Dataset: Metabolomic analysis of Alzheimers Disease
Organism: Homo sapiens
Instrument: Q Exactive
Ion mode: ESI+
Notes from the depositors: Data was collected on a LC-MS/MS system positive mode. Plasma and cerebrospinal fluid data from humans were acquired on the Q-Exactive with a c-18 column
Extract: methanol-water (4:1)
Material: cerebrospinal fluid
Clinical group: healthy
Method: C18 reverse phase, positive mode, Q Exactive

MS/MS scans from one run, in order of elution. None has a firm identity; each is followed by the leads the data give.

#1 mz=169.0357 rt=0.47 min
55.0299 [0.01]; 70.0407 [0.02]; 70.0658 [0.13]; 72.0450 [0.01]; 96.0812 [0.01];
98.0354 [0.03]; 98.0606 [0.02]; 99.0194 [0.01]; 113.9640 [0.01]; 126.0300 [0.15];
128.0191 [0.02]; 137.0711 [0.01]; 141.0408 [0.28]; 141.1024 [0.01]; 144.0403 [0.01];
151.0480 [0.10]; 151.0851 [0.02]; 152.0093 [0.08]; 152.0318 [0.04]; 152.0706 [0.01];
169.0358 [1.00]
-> Tentatively Uric acid, O=c1[nH]c(=O)c2[nH]c(O)nc2[nH]1 (C5H4N4O3, [M+H]+). Likely class: Imidazopyrimidines.
Peak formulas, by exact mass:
98.0354 C3H4N3O+ loss of C2HNO2
126.0300 C4H4N3O2+ loss of HNCO
141.0408 C4H5N4O2+ loss of CO
169.0358 C5H5N4O3+ precursor
Possible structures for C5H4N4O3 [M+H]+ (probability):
Uric acid, O=c1[nH]c(=O)c2[nH]c(O)nc2[nH]1: 64%
7-hydroxy-3H-purine-2,6-dione, O=c1[nH]c(=O)c2c(ncn2O)[nH]1: 4%
other: 32%

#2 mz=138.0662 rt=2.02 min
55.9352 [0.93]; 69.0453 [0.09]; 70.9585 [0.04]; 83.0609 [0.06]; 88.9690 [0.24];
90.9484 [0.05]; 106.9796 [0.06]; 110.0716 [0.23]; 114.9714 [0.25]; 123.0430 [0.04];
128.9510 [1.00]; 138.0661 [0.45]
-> Ion formula probably C6H8N3O+. The call may need more than this one scan. Some main peaks are unassigned, so the spectrum may be mixed.

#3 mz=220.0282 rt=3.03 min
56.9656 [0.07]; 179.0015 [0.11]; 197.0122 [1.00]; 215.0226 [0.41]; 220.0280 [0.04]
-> Likely metal adduct ion.

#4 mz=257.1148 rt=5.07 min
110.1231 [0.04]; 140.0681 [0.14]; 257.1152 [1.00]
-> Ion formula C14H18NaO3+; adduct and structure open. Another ion of the same compound would help confirm this.

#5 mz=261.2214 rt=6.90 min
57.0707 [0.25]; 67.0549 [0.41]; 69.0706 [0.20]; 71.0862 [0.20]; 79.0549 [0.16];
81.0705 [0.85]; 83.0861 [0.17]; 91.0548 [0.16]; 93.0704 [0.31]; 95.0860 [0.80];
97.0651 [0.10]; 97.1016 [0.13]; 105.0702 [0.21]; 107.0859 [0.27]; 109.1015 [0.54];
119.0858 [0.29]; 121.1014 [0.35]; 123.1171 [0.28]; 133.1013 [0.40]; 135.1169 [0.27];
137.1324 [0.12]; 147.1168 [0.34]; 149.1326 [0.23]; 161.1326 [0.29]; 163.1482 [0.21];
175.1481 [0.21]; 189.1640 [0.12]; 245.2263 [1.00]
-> Ion formula C18H29O+; adduct and structure open.
Peak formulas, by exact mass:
57.0707 C4H9+
67.0549 C5H7+ loss of C13H22O
69.0706 C5H9+ loss of C13H20O
71.0862 C5H11+ loss of C13H18O
79.0549 C6H7+ loss of C12H22O
81.0705 C6H9+ loss of C12H20O
83.0861 C6H11+ loss of C12H18O
91.0548 C7H7+ loss of C11H22O
93.0704 C7H9+ loss of C11H20O
95.0860 C7H11+ loss of C11H18O
97.0651 C6H9O+ loss of C12H20
97.1016 C7H13+ loss of C11H16O
105.0702 C8H9+ loss of C10H20O
107.0859 C8H11+ loss of C10H18O
109.1015 C8H13+ loss of C10H16O
119.0858 C9H11+ loss of C9H18O
121.1014 C9H13+ loss of C9H16O
123.1171 C9H15+ loss of C9H14O
133.1013 C10H13+ loss of C8H16O
135.1169 C10H15+ loss of C8H14O
137.1324 C10H17+ loss of C8H12O
147.1168 C11H15+ loss of C7H14O
149.1326 C11H17+ loss of C7H12O
161.1326 C12H17+ loss of C6H12O
163.1482 C12H19+ loss of C6H10O
175.1481 C13H19+ loss of C5H10O
189.1640 C14H21+ loss of C4H8O

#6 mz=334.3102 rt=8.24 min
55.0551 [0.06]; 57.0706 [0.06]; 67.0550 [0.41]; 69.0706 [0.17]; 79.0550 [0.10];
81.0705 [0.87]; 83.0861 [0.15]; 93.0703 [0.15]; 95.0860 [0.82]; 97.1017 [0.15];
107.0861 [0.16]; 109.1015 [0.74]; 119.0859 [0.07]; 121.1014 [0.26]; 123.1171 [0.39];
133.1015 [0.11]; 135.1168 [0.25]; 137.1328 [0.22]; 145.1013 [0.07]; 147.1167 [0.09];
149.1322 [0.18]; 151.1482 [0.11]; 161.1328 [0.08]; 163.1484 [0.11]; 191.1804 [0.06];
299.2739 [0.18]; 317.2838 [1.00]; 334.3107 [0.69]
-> Ion formula C22H40NO+; adduct and structure open. Likely class: Fatty Acyls.
Peak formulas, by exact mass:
55.0551 C4H7+
57.0706 C4H9+
67.0550 C5H7+
69.0706 C5H9+
79.0550 C6H7+
81.0705 C6H9+
83.0861 C6H11+
93.0703 C7H9+
95.0860 C7H11+
97.1017 C7H13+
107.0861 C8H11+
109.1015 C8H13+
119.0859 C9H11+
121.1014 C9H13+
123.1171 C9H15+
133.1015 C10H13+
135.1168 C10H15+ loss of C12H25NO
137.1328 C10H17+ loss of C12H23NO
145.1013 C11H13+ loss of C11H27NO
147.1167 C11H15+ loss of C11H25NO
149.1322 C11H17+ loss of C11H23NO
151.1482 C11H19+ loss of C11H21NO
161.1328 C12H17+ loss of C10H23NO
163.1484 C12H19+ loss of C10H21NO
191.1804 C14H23+ loss of C8H17NO
299.2739 C22H35+ loss of H2O + NH3
334.3107 C22H40NO+ precursor

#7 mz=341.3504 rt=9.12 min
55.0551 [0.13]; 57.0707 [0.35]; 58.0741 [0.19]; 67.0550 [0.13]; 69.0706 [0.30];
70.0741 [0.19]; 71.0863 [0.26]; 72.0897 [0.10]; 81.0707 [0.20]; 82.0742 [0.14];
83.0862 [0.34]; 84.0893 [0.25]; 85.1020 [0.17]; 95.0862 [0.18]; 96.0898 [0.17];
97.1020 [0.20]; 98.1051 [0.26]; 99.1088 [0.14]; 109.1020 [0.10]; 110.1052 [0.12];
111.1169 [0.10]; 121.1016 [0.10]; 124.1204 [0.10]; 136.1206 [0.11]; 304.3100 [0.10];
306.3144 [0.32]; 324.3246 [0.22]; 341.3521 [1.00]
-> Precursor loses NH3 to 324.3246, H2O + NH3 to 306.3144. Small ions: 121.1016 C9H13+, 111.1169 C8H15+, 109.1020 C8H13+, 97.1020 C7H13+, 95.0862 C7H11+, 85.1020 C6H13+, 83.0862 C6H11+, 81.0707 C6H9+, 71.0863 C5H11+, 69.0706 C5H9+. Formula: undetermined. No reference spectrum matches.
